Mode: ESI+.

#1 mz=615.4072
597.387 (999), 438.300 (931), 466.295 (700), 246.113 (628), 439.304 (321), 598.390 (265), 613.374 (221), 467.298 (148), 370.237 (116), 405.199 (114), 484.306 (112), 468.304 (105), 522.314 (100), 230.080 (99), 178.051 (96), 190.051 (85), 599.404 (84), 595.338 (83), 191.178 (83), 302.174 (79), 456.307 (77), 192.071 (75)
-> Ranked ion formulas (unconfirmed): C35H55N2O7+ (score 0.11, explains 83%). Retention 492 s.

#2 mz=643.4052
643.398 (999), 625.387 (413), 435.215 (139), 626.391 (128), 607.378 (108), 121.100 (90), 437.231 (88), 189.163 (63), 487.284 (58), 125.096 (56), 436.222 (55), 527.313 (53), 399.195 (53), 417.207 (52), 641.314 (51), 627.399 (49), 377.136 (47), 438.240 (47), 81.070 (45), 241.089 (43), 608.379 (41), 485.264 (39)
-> Mass differences fit H2O to 625.387, 2 H2O to 607.378. Fragments with one fitting formula: 125.096 C8H13O+, 121.100 C9H13+, 81.070 C6H9+. Ranked ion formulas (unconfirmed): C41H55O6+ (score 0.21, explains 88%). Retention 487 s.

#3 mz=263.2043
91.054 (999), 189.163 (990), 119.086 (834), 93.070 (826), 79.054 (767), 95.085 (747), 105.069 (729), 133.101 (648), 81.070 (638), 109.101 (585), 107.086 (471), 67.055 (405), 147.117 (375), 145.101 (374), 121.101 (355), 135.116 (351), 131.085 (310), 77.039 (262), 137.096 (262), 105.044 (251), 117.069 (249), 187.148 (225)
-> Tentatively the lipid FA 17:3;O (C17H28O3, [M+H-H2O]+). Confidence 0.64. Retention 491 s.
Fragment ions: 189.163 C14H21+ (C3H6O2 lost); 187.148 C14H19+ (C3H8O2 lost); 147.117 C11H15+; 145.101 C11H13+; 137.096 C9H13O+; 135.116 C10H15+; 133.101 C10H13+; 131.085 C10H11+; 121.101 C9H13+; 119.086 C9H11+; 117.069 C9H9+; 109.101 C8H13+; 107.086 C8H11+; 105.069 C8H9+; 95.085 C7H11+; 93.070 C7H9+; 91.054 C7H7+; 81.070 C6H9+; 79.054 C6H7+; 77.039 C6H5+; 67.055 C5H7+

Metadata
Organism: Stachybotrys
Mass spectrometer: Xevo G2 Q-Tof
Title: Stachybotrys at
Tags: spirolactans
Repository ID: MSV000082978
